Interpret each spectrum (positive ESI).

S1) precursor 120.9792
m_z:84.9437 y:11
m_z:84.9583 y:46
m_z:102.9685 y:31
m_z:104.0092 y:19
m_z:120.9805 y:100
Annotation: Likely inorganic or metal-containing ion. This scan alone may not settle the call. RT = 0.8 min

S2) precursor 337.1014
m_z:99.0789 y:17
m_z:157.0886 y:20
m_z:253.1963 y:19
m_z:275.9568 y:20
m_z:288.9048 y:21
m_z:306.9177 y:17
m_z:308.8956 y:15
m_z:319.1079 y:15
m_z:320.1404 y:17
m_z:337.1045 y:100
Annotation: Tentative composition C18H18NaO5+. This ion alone may not settle the call. RT = 0.8 min

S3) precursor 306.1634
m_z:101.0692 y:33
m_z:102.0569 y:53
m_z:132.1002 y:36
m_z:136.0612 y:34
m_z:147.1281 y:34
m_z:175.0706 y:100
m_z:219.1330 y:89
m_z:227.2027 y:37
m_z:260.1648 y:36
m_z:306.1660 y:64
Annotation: Tentative composition C12H24N3O6+. This scan alone may not settle the call. RT = 0.9 min

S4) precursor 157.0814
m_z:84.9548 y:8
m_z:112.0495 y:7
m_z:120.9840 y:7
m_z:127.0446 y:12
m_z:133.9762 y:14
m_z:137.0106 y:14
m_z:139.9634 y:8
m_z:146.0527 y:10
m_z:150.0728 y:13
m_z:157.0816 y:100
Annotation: Tentative composition C6H14NaO3+. This scan alone may not settle the call. RT = 0.9 min

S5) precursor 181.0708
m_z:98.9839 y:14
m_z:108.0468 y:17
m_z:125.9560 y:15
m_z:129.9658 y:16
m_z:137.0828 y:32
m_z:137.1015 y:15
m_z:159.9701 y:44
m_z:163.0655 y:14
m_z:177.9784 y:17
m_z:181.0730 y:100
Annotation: Tentative composition C7H9N4O2+. This scan alone may not settle the call. Much of the strong signal is not assigned to this ion. RT = 0.9 min

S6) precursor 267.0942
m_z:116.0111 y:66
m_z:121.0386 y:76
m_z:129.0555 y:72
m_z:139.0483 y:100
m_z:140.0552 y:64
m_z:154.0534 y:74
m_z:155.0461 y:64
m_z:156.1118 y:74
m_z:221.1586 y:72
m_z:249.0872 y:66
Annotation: Ranked ion formulas (unconfirmed): C12H15N2O5+ (61% of fragment height). Neutral losses: C6H10O4 to 121.0386. RT = 1.0 min

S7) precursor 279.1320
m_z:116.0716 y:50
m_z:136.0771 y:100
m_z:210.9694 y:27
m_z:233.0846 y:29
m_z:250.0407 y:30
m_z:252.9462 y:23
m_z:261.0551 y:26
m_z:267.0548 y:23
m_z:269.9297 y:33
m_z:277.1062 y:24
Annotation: Tentative composition C14H19N2O4+. This scan alone may not settle the call. RT = 1.0 min

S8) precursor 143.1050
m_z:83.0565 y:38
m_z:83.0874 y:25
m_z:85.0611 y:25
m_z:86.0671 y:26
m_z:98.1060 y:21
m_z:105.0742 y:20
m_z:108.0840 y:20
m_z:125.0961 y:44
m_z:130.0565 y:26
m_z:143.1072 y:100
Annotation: Tentative composition C8H15O2+. This scan alone may not settle the call. RT = 1.3 min

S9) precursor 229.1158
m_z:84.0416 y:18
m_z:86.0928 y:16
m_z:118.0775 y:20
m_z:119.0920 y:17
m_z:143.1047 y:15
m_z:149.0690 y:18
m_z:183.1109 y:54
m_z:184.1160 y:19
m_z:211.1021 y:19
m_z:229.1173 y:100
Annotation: Ion formula C10H17N2O4+; adduct and structure open. This scan alone may not settle the call. RT = 1.3 min

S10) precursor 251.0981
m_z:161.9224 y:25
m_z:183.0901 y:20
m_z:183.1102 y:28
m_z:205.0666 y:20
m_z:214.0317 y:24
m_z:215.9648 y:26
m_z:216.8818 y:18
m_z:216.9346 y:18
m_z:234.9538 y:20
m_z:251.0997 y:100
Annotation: Tentative composition C10H16N2NaO4+. This ion alone may not settle the call. RT = 1.3 min

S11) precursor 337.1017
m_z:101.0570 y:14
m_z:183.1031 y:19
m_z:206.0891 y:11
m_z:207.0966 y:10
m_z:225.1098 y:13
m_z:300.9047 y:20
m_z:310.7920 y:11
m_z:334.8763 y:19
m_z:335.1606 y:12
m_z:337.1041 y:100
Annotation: Tentative composition C18H18NaO5+. This ion alone may not settle the call. RT = 1.4 min

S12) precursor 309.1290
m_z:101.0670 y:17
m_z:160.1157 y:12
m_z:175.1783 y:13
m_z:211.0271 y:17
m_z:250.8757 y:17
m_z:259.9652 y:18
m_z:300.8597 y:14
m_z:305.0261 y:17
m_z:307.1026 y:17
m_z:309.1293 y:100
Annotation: Tentative composition C14H22NaO6+. This ion alone may not settle the call. Much of the strong signal is not assigned to this ion. RT = 1.5 min

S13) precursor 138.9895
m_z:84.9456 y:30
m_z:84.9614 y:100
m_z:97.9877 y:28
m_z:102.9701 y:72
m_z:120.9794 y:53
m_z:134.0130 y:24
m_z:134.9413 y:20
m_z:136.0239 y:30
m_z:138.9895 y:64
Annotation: Likely inorganic or metal-containing ion. RT = 1.6 min

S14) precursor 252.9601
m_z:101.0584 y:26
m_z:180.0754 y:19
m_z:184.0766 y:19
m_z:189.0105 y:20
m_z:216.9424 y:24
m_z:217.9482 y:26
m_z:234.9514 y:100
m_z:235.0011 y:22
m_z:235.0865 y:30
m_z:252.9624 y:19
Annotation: Likely inorganic or metal-containing ion. This scan alone may not settle the call. RT = 1.7 min

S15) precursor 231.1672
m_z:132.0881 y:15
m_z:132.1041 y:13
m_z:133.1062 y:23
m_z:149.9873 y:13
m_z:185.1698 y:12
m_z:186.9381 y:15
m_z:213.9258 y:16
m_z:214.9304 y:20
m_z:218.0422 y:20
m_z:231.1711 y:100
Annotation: Tentative composition C11H23N2O3+. This scan alone may not settle the call. Much of the strong signal is not assigned to this ion. RT = 1.7 min

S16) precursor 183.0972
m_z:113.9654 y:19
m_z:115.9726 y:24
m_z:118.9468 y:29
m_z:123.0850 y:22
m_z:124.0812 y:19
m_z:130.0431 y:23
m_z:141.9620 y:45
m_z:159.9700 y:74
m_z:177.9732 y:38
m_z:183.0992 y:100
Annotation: Tentative composition C6H11N6O+. This scan alone may not settle the call. Much of the strong signal is not assigned to this ion. RT = 1.7 min

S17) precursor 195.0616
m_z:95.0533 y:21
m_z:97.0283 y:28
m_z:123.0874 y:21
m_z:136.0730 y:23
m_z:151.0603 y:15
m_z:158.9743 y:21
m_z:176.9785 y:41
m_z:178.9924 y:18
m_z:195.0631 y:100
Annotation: Tentative composition C8H12NaO4+. This scan alone may not settle the call. RT = 1.8 min

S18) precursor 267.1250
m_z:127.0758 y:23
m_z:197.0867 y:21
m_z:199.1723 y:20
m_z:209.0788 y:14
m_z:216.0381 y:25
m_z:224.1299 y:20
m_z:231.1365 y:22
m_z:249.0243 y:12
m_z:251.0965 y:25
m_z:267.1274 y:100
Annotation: Tentative composition C15H15N4O+. RT = 1.9 min

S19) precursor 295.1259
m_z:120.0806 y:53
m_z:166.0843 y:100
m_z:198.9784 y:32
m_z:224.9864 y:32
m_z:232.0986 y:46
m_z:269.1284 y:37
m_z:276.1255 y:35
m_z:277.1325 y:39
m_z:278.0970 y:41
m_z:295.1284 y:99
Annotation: [M+H]+ of C14H18N2O5; best candidate, uncertain: Glutamylphenylalanine, NC(CCC(=O)NC(Cc1ccccc1)C(=O)O)C(=O)O. RT = 1.9 min.
Chance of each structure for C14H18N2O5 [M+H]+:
- Glutamylphenylalanine, NC(CCC(=O)NC(Cc1ccccc1)C(=O)O)C(=O)O: 0.58
- none of these: 0.42
Peaks:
- m/z 295.1284 C14H19N2O5+ precursor
- m/z 232.0986 C13H14NO3+ (loss of CH5NO2)
- m/z 120.0806 C8H10N+

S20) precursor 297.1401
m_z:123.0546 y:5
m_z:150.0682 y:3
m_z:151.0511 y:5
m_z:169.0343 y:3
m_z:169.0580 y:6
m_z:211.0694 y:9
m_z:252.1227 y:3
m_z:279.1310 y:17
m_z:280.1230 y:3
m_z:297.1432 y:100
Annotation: Tentative composition C12H22N2NaO5+. This scan alone may not settle the call. RT = 1.9 min.
Peaks:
- m/z 297.1432 C12H22N2NaO5+ precursor
- m/z 279.1310 C12H20N2NaO4+ (loss of H2O)
- m/z 252.1227 C11H19NNaO4+ (loss of CH3NO)
- m/z 169.0580 C5H10N2NaO3+

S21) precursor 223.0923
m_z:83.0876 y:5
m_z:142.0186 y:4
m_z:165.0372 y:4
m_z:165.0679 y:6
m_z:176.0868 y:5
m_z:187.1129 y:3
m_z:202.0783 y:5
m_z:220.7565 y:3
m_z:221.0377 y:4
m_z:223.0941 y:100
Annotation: Tentative composition C10H16NaO4+. This scan alone may not settle the call. RT = 2.0 min

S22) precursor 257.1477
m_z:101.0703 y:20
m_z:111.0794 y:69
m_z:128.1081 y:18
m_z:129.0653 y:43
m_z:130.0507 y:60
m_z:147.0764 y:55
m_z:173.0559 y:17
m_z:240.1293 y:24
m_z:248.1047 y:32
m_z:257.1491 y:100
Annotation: C12H21N2O4+; most likely C12H20N2O4 as [M+H]+. No structure assigned. Likely class: Carboxylic acids and derivatives. RT = 2.0 min.
Chance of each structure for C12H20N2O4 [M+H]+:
- N(2)-[(2E)-3-methylhex-2-enoyl]-glutamine, CCCC(C)=CC(=O)NC(CCC(N)=O)C(=O)O: 0.07
- 5-amino-2-(3-methylidenehexanoylamino)-5-oxopentanoic acid, C=C(CCC)CC(=O)NC(CCC(N)=O)C(=O)O: 0.06
- 5-amino-2-(hept-2-enoylamino)-5-oxopentanoic acid, CCCCC=CC(=O)NC(CCC(N)=O)C(=O)O (in silico): 0.03
- none of these: 0.84
Peaks:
- m/z 257.1491 C12H21N2O4+ precursor
- m/z 173.0559 C6H9N2O4+ (loss of C6H12)
- m/z 147.0764 C5H11N2O3+
- m/z 130.0507 C5H8NO3+
- m/z 129.0653 C5H9N2O2+
- m/z 128.1081 C7H14NO+
- m/z 111.0794 C7H11O+
- m/z 101.0703 C4H9N2O+

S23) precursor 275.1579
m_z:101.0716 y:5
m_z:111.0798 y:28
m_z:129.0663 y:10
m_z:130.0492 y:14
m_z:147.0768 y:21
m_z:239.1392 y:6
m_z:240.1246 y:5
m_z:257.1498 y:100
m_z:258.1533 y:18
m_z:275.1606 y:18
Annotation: [M+H]+ of C12H22N2O5; best candidate, uncertain: N(2)-(3-hydroxy-3-methylhexanoyl)-glutamine, CCCC(C)(O)CC(=O)NC(CCC(N)=O)C(=O)O. Likely class: Carboxylic acids and derivatives. RT = 2.0 min.
Chance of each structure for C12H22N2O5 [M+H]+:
- N(2)-(3-hydroxy-3-methylhexanoyl)-glutamine, CCCC(C)(O)CC(=O)NC(CCC(N)=O)C(=O)O: 0.59
- none of these: 0.41
Peaks:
- m/z 275.1606 C12H23N2O5+ precursor
- m/z 257.1498 C12H21N2O4+ (loss of H2O)
- m/z 240.1246 C12H18NO4+ (loss of H2O + NH3)
- m/z 239.1392 C12H19N2O3+ (loss of 2 H2O)
- m/z 147.0768 C5H11N2O3+
- m/z 130.0492 C5H8NO3+
- m/z 129.0663 C5H9N2O2+
- m/z 111.0798 C7H11O+
- m/z 101.0716 C4H9N2O+

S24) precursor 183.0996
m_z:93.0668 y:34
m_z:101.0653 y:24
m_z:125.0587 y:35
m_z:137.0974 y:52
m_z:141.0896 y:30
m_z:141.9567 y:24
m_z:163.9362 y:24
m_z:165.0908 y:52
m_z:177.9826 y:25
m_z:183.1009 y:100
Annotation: Tentative composition C10H15O3+. Much of the strong signal is not assigned to this ion. RT = 2.0 min

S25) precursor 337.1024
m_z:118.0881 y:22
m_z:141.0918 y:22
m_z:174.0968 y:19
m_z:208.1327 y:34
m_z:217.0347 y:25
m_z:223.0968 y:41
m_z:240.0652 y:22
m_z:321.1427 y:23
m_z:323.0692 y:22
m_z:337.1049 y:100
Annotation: Tentative composition C18H18NaO5+. This ion alone may not settle the call. Much of the strong signal is not assigned to this ion. RT = 2.0 min

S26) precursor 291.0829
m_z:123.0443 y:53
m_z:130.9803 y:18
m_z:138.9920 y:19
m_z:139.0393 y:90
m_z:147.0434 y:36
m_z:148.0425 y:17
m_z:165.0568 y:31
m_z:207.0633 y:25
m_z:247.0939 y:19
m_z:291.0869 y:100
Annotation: Ion formula C15H15O6+; adduct and structure open. This scan alone may not settle the call. RT = 2.0 min

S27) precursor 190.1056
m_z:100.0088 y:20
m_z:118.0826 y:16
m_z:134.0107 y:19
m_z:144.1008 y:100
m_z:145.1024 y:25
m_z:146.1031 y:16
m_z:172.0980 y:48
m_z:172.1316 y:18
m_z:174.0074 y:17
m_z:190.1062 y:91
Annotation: Ion formula C8H16NO4+; adduct and structure open. This scan alone may not settle the call. RT = 2.0 min

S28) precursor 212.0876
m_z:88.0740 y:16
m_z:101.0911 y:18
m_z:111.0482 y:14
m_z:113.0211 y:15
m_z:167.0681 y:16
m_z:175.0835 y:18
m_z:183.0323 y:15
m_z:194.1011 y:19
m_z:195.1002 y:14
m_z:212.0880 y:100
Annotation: Ion formula C8H15NNaO4+; adduct and structure open. This ion alone may not settle the call. RT = 2.0 min

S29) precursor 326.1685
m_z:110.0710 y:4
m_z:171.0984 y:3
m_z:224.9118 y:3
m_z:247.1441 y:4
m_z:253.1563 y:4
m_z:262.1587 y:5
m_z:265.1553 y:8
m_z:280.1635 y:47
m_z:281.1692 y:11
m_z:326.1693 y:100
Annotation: C15H24N3O5+; most likely C15H23N3O5 as [M+H]+. No structure assigned. Likely class: Carboxylic acids and derivatives. This scan alone may not settle the call. RT = 2.1 min.
Chance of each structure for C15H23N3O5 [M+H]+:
- O=C(O)CCCCCCCC(=O)NC(Cc1cnc[nH]1)C(=O)O (in silico): 0.14
- none of these: 0.86
Peaks:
- m/z 326.1693 C15H24N3O5+ precursor
- m/z 280.1635 C14H22N3O3+ (loss of CH2O2)
- m/z 265.1553 C14H21N2O3+ (loss of CH3NO2)
- m/z 253.1563 C13H21N2O3+ (loss of C2H3NO2)
- m/z 247.1441 C14H19N2O2+ (loss of CH5NO3)
- m/z 110.0710 C5H8N3+

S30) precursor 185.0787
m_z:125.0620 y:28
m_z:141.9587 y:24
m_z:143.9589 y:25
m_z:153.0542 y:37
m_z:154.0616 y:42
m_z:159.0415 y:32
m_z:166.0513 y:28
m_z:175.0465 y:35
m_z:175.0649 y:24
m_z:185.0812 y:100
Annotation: Ion formula C9H13O4+; adduct and structure open. This scan alone may not settle the call. Much of the strong signal is not assigned to this ion. RT = 2.2 min

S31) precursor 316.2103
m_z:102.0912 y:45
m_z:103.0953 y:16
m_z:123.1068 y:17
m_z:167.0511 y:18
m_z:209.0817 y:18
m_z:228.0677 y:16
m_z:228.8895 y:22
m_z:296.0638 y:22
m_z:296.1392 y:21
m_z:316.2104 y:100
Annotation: Tentative composition C16H30NO5+. This scan alone may not settle the call. Much of the strong signal is not assigned to this ion. RT = 2.2 min

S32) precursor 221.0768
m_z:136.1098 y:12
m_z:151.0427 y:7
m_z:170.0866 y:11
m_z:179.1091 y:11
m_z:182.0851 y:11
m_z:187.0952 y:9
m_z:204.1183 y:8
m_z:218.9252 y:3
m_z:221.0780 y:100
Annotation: Tentative composition C10H14NaO4+. This ion alone may not settle the call. RT = 2.2 min

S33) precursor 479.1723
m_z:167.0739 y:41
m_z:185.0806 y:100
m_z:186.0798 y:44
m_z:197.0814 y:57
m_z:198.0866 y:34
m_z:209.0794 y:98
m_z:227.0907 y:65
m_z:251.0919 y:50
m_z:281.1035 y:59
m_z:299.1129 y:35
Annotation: [M+H]+ of C20H30O13; probably Kelampayoside A, COc1cc(OC2OC(COC3OCC(O)(CO)C3O)C(O)C(O)C2O)cc(OC)c1OC or a near isomer. Likely class: Organooxygen compounds. RT = 2.3 min.
Chance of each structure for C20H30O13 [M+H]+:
- Kelampayoside A, COc1cc(OC2OC(COC3OCC(O)(CO)C3O)C(O)C(O)C2O)cc(OC)c1OC: 0.22
- COc1cc(OC2OC(COC3OCC(O)C(O)C3O)C(O)C(O)C2O)cc(OC)c1OC: 0.03
- none of these: 0.75
Peaks:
- m/z 299.1129 C14H19O7+
- m/z 281.1035 C14H17O6+
- m/z 251.0919 C13H15O5+
- m/z 227.0907 C11H15O5+
- m/z 209.0794 C11H13O4+
- m/z 197.0814 C10H13O4+
- m/z 185.0806 C9H13O4+

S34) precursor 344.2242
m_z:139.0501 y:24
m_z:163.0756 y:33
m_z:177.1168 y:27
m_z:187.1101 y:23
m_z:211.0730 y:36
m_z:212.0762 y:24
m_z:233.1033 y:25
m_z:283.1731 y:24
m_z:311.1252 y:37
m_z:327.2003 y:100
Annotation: Tentative composition C14H34NO8+. This scan alone may not settle the call. Much of the strong signal is not assigned to this ion. RT = 2.3 min

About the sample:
Mass spectrometer: maXis
Study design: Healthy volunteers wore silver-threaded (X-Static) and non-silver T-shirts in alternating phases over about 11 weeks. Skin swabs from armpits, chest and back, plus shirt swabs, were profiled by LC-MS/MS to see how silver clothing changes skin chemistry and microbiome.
This injection: run type: pooled QC; method: reverse phase C18, positive ESI, Maxis Impact II
Dataset: Lululemon clothes study
Accession: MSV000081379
